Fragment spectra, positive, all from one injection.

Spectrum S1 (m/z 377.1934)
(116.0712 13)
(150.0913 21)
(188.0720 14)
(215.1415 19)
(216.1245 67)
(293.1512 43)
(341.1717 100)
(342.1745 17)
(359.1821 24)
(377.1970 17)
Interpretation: C16H29N2O8+; most likely C16H28N2O8 as [M+H]+. No structure assigned. A better scan would help confirm this. RT 2.4 min.
Peak assignments: 116.0712 = C5H10NO2+; 150.0913 = C9H12NO+; 293.1512 = C15H21N2O4+ (CH8O4 lost); 341.1717 = C16H25N2O6+ (2 H2O lost); 359.1821 = C16H27N2O7+ (H2O lost)

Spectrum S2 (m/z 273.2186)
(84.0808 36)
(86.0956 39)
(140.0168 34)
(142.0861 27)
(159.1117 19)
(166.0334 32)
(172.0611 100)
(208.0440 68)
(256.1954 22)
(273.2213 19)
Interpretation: Composition C14H29N2O3+; not identified further. A better scan would help confirm this. Some main peaks are unassigned, so the spectrum may be mixed. RT 2.6 min.

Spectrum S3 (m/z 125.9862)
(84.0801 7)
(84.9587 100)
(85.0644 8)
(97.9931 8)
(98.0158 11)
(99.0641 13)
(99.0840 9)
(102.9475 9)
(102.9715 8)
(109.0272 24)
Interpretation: Likely inorganic or metal-containing ion. RT 2.4 min.

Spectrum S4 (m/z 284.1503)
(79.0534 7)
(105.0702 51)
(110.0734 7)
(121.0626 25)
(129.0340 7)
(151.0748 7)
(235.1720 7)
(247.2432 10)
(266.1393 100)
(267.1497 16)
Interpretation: Ion formula probably C14H22NO5+. RT 2.3 min.
Peak assignments: 79.0534 = C6H7+; 105.0702 = C8H9+; 129.0340 = C9H5O+; 151.0748 = C9H11O2+; 266.1393 = C14H20NO4+ (H2O lost)
Candidates for C14H21NO5 [M+H]+, with the chance of each: 3,4,5,6-tetrahydroxy-2-(2-phenylethylamino)hexanal, O=CC(NCCc1ccccc1)C(O)C(O)C(O)CO, p=14%; not listed, p=86%

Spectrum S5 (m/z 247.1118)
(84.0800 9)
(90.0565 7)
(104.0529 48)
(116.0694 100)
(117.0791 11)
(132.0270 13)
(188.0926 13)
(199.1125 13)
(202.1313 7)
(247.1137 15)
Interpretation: Ion formula probably C10H19N2O3S+. A better scan would help confirm this. RT 2.4 min.

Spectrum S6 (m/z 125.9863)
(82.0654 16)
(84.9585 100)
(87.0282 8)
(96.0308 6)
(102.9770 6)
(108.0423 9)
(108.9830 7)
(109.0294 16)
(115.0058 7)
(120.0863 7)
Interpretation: Likely inorganic or metal-containing ion. A better scan would help confirm this. RT 2.3 min.

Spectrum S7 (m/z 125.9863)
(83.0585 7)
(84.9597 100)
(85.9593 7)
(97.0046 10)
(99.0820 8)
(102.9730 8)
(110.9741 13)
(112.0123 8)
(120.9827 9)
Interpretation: Likely calcium adduct ion: CaC3H4NO2+. RT 2.3 min.

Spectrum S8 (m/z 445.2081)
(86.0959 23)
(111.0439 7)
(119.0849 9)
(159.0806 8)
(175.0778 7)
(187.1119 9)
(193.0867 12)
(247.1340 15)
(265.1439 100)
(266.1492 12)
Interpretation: Mass differences fit C6H12O6 to 265.1439. Low-mass fragments fit 119.0849 C9H11+, 86.0959 C5H12N+. Often a marker: 86.0959 (leucine or isoleucine immonium); isomers are possible. RT 2.7 min.

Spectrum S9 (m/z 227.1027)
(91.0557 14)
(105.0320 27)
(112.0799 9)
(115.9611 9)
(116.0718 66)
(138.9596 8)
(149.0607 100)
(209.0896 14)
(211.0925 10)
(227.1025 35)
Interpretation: Ion formula probably C10H15N2O4+. RT 2.4 min.

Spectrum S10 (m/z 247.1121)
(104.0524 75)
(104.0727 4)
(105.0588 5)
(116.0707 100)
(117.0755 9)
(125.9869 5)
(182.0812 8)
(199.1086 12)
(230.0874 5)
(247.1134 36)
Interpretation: [M+H]+ of C10H18N2O3S; probably Methionylproline, CSCCC(N)C(=O)N1CCCC1C(=O)O or a near isomer. Class: Carboxylic acids and derivatives. RT 2.4 min.
Peak assignments: 104.0524 = C4H10NS+; 116.0707 = C5H10NO2+; 182.0812 = C9H12NO3+ (CH7NS lost); 199.1086 = C9H15N2O3+ (CH4S lost); 247.1134 = precursor
Candidates for C10H18N2O3S [M+H]+, with the chance of each: Methionylproline, CSCCC(N)C(=O)N1CCCC1C(=O)O, p=74%; not listed, p=26%

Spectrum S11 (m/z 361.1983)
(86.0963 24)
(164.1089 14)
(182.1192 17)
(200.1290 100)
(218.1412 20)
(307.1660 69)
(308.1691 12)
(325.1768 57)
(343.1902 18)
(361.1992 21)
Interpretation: C16H29N2O7+; most likely C16H28N2O7 as [M+H]+. No structure assigned. RT 2.6 min.
Peak assignments: 86.0963 = C5H12N+; 200.1290 = C10H18NO3+; 218.1412 = C13H18N2O+•; 307.1660 = C16H23N2O4+ (3 H2O lost); 325.1768 = C16H25N2O5+ (2 H2O lost); 361.1992 = precursor

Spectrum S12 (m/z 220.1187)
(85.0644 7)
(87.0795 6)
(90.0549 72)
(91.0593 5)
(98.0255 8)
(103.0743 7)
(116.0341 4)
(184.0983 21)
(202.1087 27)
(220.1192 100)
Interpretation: Likely pantothenic acid, CC(C)(CO)C(O)C(=O)NCCC(=O)O (C9H17NO5, [M+H]+). Class: Organooxygen compounds. A better scan would help confirm this. RT 2.4 min.
Peak assignments: 85.0644 = C5H9O+; 90.0549 = C3H8NO2+; 116.0341 = C4H6NO3+; 220.1192 = precursor
Candidates for C9H17NO5 [M+H]+, with the chance of each: pantothenic acid, CC(C)(CO)C(O)C(=O)NCCC(=O)O, p=86%; not listed, p=14%

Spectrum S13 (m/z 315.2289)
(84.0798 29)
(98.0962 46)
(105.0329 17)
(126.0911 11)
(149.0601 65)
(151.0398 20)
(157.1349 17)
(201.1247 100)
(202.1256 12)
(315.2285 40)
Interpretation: Ion formula probably C16H31N2O4+. RT 2.9 min.
Peak assignments: 98.0962 = C6H12N+; 105.0329 = C7H5O+; 126.0911 = C7H12NO+; 149.0601 = C9H9O2+; 151.0398 = C8H7O3+; 315.2285 = precursor

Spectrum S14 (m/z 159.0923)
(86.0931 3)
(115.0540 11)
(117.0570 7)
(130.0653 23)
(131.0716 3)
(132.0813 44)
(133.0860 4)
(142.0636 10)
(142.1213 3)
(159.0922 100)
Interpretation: C10H11N2+; most likely C10H10N2 as [M+H]+. No structure assigned. A better scan would help confirm this. RT 2.5 min.
Peak assignments: 115.0540 = C9H7+ (CH4N2 lost); 117.0570 = C8H7N+•; 130.0653 = C9H8N+ (CH3N lost); 132.0813 = C9H10N+ (HCN lost); 159.0922 = precursor

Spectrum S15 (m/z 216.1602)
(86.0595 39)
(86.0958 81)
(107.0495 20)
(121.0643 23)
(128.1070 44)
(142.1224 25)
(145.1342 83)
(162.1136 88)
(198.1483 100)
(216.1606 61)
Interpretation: C11H22NO3+; most likely C11H21NO3 as [M+H]+. No structure assigned. RT 2.7 min.
Peak assignments: 86.0595 = C4H8NO+; 86.0958 = C5H12N+; 107.0495 = C7H7O+; 121.0643 = C8H9O+ (C3H13NO2 lost); 128.1070 = C7H14NO+ (C4H8O2 lost); 142.1224 = C8H16NO+ (C3H6O2 lost); 198.1483 = C11H20NO2+ (H2O lost); 216.1606 = precursor
Candidates for C11H21NO3 [M+H]+, with the chance of each: Ethyl 3-(N-butylacetamido)propionate, CCCCN(CCC(=O)OCC)C(C)=O, p=9%; 3-(octylamino)-3-oxopropanoic acid, CCCCCCCCNC(=O)CC(=O)O, p=3%; not listed, p=88%

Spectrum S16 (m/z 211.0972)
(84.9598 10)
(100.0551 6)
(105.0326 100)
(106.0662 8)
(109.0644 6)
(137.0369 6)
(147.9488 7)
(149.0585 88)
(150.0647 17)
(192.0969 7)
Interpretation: Composition C11H15O4+; not identified further. A better scan would help confirm this. RT 2.3 min.

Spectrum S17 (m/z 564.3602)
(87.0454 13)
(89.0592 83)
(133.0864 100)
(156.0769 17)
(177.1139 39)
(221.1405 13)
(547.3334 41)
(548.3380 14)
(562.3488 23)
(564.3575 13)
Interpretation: Best structure, with high confidence: dodecaethylene glycol, OCCOCCOCCOCCOCCOCCOCCOCCOCCOCCOCCOCCO (C24H50O13, [M+NH4]+). A better scan would help confirm this. RT 2.8 min.
Peak assignments: 89.0592 = C4H9O2+; 133.0864 = C6H13O3+; 221.1405 = C13H19NO2+•; 547.3334 = C24H51O13+ (NH3 lost); 564.3575 = precursor
Candidates for C24H50O13 [M+NH4]+, with the chance of each: dodecaethylene glycol, OCCOCCOCCOCCOCCOCCOCCOCCOCCOCCOCCOCCO, p=91%; not listed, p=9%

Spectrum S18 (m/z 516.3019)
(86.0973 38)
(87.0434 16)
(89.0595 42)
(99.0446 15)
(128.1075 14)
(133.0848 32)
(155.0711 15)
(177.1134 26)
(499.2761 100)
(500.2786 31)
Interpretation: Ion formula probably C22H46NO12+. A better scan would help confirm this. RT 2.8 min.
Peak assignments: 87.0434 = C4H7O2+; 89.0595 = C4H9O2+; 99.0446 = C5H7O2+; 155.0711 = C8H11O3+; 499.2761 = C22H43O12+ (NH3 lost)

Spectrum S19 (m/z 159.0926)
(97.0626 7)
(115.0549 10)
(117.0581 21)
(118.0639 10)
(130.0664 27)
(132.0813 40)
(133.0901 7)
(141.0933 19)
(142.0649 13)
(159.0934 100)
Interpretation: Mass differences fit NH3 to 142.0649, HCN to 132.0813. Low-mass fragments fit 142.0649 C10H8N+, 132.0813 C9H10N+, 115.0549 C9H7+. RT 2.5 min.

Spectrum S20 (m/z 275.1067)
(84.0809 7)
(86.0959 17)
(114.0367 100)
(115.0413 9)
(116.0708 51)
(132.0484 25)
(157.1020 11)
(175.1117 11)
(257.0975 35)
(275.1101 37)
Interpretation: C11H19N2O4S+; most likely C11H18N2O4S as [M+H]+. No structure assigned. Class: Carboxylic acids and derivatives. RT 2.6 min.
Peak assignments: 84.0809 = C5H10N+; 86.0959 = C5H12N+; 114.0367 = C5H8NS+; 116.0708 = C5H10NO2+; 132.0484 = C5H10NOS+

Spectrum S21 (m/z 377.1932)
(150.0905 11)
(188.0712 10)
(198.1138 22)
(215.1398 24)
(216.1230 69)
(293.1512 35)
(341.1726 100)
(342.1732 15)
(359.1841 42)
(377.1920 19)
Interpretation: C16H29N2O8+; most likely C16H28N2O8 as [M+H]+. No structure assigned. Class: Carboxylic acids and derivatives. RT 2.5 min.
Peak assignments: 150.0905 = C9H12NO+; 188.0712 = C11H10NO2+; 215.1398 = C10H19N2O3+; 216.1230 = C10H18NO4+; 293.1512 = C15H21N2O4+ (CH8O4 lost); 341.1726 = C16H25N2O6+ (2 H2O lost); 377.1920 = precursor
Candidates for C16H28N2O8 [M+H]+, with the chance of each: CC(C)C(NCC(=O)C(O)C(O)C(O)CO)C(=O)N1CCCC1C(=O)O (in silico), p=9%; CC(C)C(NCC1(O)OC(CO)C(O)C1O)C(=O)N1CCCC1C(=O)O (in silico), p=5%; not listed, p=86%

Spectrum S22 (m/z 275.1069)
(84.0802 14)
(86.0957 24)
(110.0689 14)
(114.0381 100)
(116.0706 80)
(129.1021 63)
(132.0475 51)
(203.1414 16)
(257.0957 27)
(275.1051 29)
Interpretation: C11H19N2O4S+; most likely C11H18N2O4S as [M+H]+. No structure assigned. A better scan would help confirm this. RT 2.5 min.
Peak assignments: 84.0802 = C5H10N+; 86.0957 = C5H12N+; 114.0381 = C5H8NS+; 116.0706 = C5H10NO2+; 129.1021 = C6H13N2O+; 132.0475 = C5H10NOS+; 257.0957 = C11H17N2O3S+ (H2O lost); 275.1051 = precursor

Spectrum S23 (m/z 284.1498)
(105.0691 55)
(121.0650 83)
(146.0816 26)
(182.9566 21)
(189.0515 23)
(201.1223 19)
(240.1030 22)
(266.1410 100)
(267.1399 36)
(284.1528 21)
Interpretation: C14H22NO5+; most likely C14H21NO5 as [M+H]+. No structure assigned. RT 2.3 min.

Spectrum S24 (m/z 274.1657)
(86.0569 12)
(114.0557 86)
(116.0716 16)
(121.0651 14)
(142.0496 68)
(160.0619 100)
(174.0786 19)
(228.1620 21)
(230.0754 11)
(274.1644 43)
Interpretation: C13H24NO5+; most likely C13H23NO5 as [M+H]+. No structure assigned. RT 2.8 min.

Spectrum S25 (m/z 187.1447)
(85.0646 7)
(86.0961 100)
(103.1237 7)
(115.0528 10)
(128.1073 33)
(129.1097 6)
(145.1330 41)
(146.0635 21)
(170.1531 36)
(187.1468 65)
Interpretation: Tentatively N-(5-acetamidopentyl)acetamide, CC(=O)NCCCCCNC(C)=O or a related isomer (C9H18N2O2, [M+H]+). A better scan would help confirm this. RT 2.6 min.
Peak assignments: 85.0646 = C5H9O+; 86.0961 = C5H12N+; 103.1237 = C5H15N2+ (C4H4O2 lost); 128.1073 = C7H14NO+ (C2H5NO lost); 145.1330 = C7H17N2O+ (C2H2O lost)
Candidates for C9H18N2O2 [M+H]+, with the chance of each: N-(5-acetamidopentyl)acetamide, CC(=O)NCCCCCNC(C)=O, p=39%; not listed, p=61%

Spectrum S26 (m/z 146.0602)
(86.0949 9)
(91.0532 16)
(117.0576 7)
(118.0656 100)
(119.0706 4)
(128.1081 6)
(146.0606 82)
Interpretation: Composition C9H8NO+; not identified further. A better scan would help confirm this. RT 2.5 min.
Peak assignments: 118.0656 = C8H8N+ (CO lost); 146.0606 = precursor

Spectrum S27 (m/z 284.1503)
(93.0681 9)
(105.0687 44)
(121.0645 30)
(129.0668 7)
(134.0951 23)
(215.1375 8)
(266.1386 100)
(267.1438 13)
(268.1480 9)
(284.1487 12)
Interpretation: Ion formula probably C14H22NO5+. RT 2.4 min.
Peak assignments: 121.0645 = C8H9O+; 266.1386 = C14H20NO4+ (H2O lost); 284.1487 = precursor
Candidates for C14H21NO5 [M+H]+, with the chance of each: 3,4,5,6-tetrahydroxy-2-(2-phenylethylamino)hexanal, O=CC(NCCc1ccccc1)C(O)C(O)C(O)CO, p=14%; not listed, p=86%

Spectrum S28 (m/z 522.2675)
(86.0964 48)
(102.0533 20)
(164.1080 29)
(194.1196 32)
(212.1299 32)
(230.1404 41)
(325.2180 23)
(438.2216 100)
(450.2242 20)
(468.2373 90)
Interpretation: Low-mass fragments fit 86.0964 C5H12N+. Often a marker: 86.0964 (leucine or isoleucine immonium); isomers are possible. RT 2.6 min.

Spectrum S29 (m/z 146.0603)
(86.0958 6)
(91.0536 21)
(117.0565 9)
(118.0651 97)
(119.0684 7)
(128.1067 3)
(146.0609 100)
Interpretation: Composition C9H8NO+; not identified further. A better scan would help confirm this. RT 2.5 min.
Peak assignments: 91.0536 = C7H7+ (C2HNO lost); 118.0651 = C8H8N+ (CO lost); 146.0609 = precursor

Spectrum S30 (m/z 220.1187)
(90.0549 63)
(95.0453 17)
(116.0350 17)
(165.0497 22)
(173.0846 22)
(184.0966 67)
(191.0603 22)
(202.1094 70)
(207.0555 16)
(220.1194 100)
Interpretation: Composition C9H18NO5+; not identified further. RT 2.4 min.

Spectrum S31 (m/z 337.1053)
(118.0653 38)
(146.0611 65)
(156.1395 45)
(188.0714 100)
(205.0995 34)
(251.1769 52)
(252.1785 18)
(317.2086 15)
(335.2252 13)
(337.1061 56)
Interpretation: Low-mass fragments fit 118.0653 C8H8N+. RT 2.4 min.

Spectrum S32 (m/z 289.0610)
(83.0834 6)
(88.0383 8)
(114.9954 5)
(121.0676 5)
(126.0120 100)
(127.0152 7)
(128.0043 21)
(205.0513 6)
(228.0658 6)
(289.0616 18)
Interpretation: Tentative formulas, best first: C9H13N4O5S+ (56% of fragment height). The first would be C9H12N4O5S as [M+H]+. Assuming C9H13N4O5S+: assigned ions: 126.0120 C4H4N3S+, 114.9954 C3H3N2OS+. RT 2.3 min.

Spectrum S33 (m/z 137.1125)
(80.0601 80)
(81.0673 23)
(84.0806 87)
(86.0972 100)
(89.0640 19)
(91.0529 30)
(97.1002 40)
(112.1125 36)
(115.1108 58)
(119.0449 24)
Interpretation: Not annotated. RT 2.6 min.

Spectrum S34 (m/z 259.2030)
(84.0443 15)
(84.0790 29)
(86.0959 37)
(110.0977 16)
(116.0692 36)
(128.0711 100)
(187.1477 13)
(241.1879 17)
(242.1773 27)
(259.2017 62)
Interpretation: Composition C13H27N2O3+; not identified further. A better scan would help confirm this. RT 2.5 min.

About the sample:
Species: Homo sapiens
MS platform: maXis
Run details: clinical group: rotavirus vaccine responder; material: stool; recent antibiotic use: <1 week; extract: ethanol extraction
Title: CMI - UVA Fecal Metabolomics 10.11.2018
